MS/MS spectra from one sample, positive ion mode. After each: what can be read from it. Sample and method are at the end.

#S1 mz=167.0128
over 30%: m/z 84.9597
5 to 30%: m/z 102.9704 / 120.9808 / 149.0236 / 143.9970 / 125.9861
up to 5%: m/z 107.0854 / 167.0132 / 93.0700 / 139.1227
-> Likely inorganic or metal-containing ion. Observed at 6.0 min.

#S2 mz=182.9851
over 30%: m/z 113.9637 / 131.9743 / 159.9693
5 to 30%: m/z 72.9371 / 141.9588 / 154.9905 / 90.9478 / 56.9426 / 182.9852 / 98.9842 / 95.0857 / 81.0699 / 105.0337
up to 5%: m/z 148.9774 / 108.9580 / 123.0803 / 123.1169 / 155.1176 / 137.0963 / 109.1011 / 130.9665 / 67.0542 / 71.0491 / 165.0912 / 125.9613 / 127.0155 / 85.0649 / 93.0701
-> Likely inorganic or metal-containing ion. This scan alone may not settle the call. Observed at 5.9 min.

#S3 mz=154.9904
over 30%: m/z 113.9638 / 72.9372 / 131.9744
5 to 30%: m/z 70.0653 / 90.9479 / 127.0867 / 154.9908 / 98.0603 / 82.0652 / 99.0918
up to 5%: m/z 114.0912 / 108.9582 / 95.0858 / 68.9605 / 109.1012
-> Reads as iron adduct ion (FeC4H7N2O+). Observed at 6.1 min.

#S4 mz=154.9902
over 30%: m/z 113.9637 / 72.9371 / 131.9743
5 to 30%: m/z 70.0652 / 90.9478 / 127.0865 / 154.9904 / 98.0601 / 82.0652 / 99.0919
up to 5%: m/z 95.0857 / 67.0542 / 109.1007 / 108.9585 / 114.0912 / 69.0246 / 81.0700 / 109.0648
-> Reads as iron adduct ion (FeC4H7N2O+). Observed at 6.0 min.

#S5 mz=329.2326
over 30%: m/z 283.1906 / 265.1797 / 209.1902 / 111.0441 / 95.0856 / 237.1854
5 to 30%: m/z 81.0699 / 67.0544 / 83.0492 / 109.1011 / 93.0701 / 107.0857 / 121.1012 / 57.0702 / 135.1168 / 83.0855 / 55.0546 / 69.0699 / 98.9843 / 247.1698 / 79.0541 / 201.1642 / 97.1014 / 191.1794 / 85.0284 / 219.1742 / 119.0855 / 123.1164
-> C18H33O5+; most likely C18H32O5 as [M+H]+. No structure assigned. Observed at 5.9 min.
Assigned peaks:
- m/z 55.0546 C4H7+
- m/z 57.0702 C4H9+
- m/z 67.0544 C5H7+
- m/z 69.0699 C5H9+
- m/z 79.0541 C6H7+
- m/z 81.0699 C6H9+
- m/z 83.0492 C5H7O+
- m/z 83.0855 C6H11+
- m/z 85.0284 C4H5O2+
- m/z 93.0701 C7H9+
- m/z 95.0856 C7H11+
- m/z 97.1014 C7H13+
- m/z 107.0857 C8H11+
- m/z 109.1011 C8H13+
- m/z 111.0441 C6H7O2+
- m/z 119.0855 C9H11+
- m/z 123.1164 C9H15+
- m/z 135.1168 C10H15+
- m/z 191.1794 C14H23+
- m/z 201.1642 C15H21+
- m/z 209.1902 C14H25O+
- m/z 219.1742 C15H23O+
- m/z 237.1854 C15H25O2+
- m/z 247.1698 C16H23O2+
- m/z 265.1797 C16H25O3+
- m/z 283.1906 C16H27O4+

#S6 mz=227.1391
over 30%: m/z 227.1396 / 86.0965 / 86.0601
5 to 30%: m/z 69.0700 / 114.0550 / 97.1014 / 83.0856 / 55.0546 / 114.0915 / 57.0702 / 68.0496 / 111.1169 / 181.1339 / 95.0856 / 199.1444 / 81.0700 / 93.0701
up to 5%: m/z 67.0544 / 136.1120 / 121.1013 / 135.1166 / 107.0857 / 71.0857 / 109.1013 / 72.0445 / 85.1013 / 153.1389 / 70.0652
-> Tentatively cyclo(L-Leu-L-4-Hyp), CC(C)CC1NC(=O)C2CC(O)CN2C1=O or a related isomer (C11H18N2O3, [M+H]+). Class: Carboxylic acids and derivatives. Observed at 5.8 min.
Assigned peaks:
- m/z 55.0546 C4H7+
- m/z 57.0702 C4H9+
- m/z 67.0544 C5H7+
- m/z 68.0496 C4H6N+
- m/z 69.0700 C5H9+
- m/z 70.0652 C4H8N+
- m/z 71.0857 C5H11+
- m/z 72.0445 C3H6NO+
- m/z 81.0700 C6H9+
- m/z 83.0856 C6H11+
- m/z 85.1013 C6H13+
- m/z 86.0601 C4H8NO+
- m/z 86.0965 C5H12N+
- m/z 93.0701 C7H9+
- m/z 95.0856 C7H11+
- m/z 97.1014 C7H13+
- m/z 107.0857 C8H11+
- m/z 109.1013 C8H13+
- m/z 111.1169 C8H15+
- m/z 114.0550 C5H8NO2+
- m/z 114.0915 C6H12NO+
- m/z 135.1166 C10H15+
- m/z 136.1120 C9H14N+
- m/z 153.1389 C9H17N2+
- m/z 181.1339 C10H17N2O+
- m/z 199.1444 C10H19N2O2+
- m/z 227.1396 C11H19N2O3+ (precursor)
Ranked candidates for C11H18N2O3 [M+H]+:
- cyclo(L-Leu-L-4-Hyp), CC(C)CC1NC(=O)C2CC(O)CN2C1=O: 0.11
- CC(C)CC1NC(=O)C2C(O)CCN2C1=O: 0.06
- CCC(C)C1NC(=O)C2CC(O)CN2C1=O: 0.05
- CCC(C)C1NC(=O)C2C(O)CCN2C1=O: 0.05
- other: 0.73

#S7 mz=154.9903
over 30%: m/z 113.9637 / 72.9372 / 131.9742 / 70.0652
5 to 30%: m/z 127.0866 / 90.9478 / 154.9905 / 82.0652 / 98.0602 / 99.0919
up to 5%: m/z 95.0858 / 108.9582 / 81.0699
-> Reads as iron adduct ion (FeC4H7N2O+). Observed at 5.9 min.

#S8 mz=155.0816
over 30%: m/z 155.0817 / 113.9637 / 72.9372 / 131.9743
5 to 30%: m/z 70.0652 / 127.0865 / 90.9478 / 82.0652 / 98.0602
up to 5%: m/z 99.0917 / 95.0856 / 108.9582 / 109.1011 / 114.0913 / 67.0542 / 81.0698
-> Ion formula C7H11N2O2+; adduct and structure open. Some main peaks are unassigned, so the spectrum may be mixed. Observed at 6.1 min.

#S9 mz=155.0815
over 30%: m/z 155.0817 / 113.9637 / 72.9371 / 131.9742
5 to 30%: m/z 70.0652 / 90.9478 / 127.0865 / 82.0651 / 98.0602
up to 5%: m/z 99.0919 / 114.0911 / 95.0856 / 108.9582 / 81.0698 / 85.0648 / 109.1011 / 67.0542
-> Ion formula C7H11N2O2+; adduct and structure open. Some main peaks are unassigned, so the spectrum may be mixed. Observed at 5.9 min.

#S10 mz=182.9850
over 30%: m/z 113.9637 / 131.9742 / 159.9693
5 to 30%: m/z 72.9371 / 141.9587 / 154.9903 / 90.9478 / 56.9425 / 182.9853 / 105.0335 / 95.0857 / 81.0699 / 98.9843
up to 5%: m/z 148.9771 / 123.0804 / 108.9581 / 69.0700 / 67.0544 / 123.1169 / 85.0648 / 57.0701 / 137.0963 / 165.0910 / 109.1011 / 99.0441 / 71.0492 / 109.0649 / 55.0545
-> Likely inorganic or metal-containing ion. This scan alone may not settle the call. Observed at 5.8 min.

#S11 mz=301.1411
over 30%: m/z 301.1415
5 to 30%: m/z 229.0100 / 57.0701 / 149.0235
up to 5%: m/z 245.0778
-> Ion formula C16H22NaO4+; adduct and structure open. Class: Benzene and substituted derivatives. Observed at 5.9 min.
Assigned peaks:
- m/z 57.0701 C4H9+
- m/z 149.0235 C8H5O3+
- m/z 245.0778 C12H14NaO4+
- m/z 301.1415 C16H22NaO4+ (precursor)

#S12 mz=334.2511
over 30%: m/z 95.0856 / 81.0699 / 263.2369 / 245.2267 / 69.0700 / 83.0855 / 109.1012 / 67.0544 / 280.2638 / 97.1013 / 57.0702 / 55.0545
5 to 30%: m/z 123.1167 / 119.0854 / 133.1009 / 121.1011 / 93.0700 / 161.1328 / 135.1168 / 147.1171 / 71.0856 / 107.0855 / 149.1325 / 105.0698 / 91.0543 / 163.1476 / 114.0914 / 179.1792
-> Small ions: 163.1476 C12H19+, 161.1328 C12H17+, 149.1325 C11H17+, 147.1171 C11H15+, 135.1168 C10H15+, 133.1009 C10H13+, 123.1167 C9H15+, 119.0854 C9H11+, 109.1012 C8H13+, 107.0855 C8H11+, 105.0698 C8H9+, 97.1013 C7H13+, 95.0856 C7H11+, 93.0700 C7H9+, 91.0543 C7H7+, 83.0855 C6H11+, 81.0699 C6H9+, 71.0856 C5H11+, 69.0700 C5H9+, 67.0544 C5H7+, 57.0702 C4H9+, 55.0545 C4H7+. Commonly read as 91.0543 (benzyl or tropylium), though other structures fit. Observed at 6.0 min.

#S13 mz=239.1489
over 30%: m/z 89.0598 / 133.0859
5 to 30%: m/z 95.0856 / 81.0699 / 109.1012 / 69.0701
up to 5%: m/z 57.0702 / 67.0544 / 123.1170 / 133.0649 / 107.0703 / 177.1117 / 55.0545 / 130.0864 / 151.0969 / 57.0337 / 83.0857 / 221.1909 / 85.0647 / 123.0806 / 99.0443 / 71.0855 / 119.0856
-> Likely pentaethylene glycol, OCCOCCOCCOCCOCCO (C10H22O6, [M+H]+). Class: Organooxygen compounds. Observed at 6.0 min.
Assigned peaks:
- m/z 57.0702 C4H9+
- m/z 67.0544 C5H7+
- m/z 69.0701 C5H9+
- m/z 81.0699 C6H9+
- m/z 89.0598 C4H9O2+ from *CCOCCO
- m/z 95.0856 C7H11+
- m/z 109.1012 C8H13+
- m/z 133.0859 C6H13O3+ from *CCOCCOCCO
Ranked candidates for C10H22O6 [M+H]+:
- pentaethylene glycol, OCCOCCOCCOCCOCCO: 0.86
- other: 0.14

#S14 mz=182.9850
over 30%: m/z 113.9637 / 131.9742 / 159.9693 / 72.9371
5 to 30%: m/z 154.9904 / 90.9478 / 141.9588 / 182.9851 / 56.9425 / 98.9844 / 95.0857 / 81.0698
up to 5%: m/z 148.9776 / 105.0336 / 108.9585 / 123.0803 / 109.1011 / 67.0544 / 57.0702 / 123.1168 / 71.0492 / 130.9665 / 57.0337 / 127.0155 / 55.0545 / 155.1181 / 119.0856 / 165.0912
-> Likely inorganic or metal-containing ion. This scan alone may not settle the call. Observed at 6.0 min.

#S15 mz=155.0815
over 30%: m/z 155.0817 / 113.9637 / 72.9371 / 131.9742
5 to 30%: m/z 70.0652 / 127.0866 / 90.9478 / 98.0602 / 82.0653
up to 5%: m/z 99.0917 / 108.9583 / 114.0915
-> Ion formula C7H11N2O2+; adduct and structure open. Some main peaks are unassigned, so the spectrum may be mixed. Observed at 6.0 min.

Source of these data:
Source given for the study: community of organisms
MS platform: Q Exactive Plus
Preparation in this study: Bacterial cultures extracted with ethyl acetate; Q Exactive Plus, electrospray positive mode.
Extract: ethyl acetate
Method: Q Exactive Plus, positive ESI
Material: bacterial culture extract from marine coral isolate
Project: 18 Bacterial Strains 03092020
Repository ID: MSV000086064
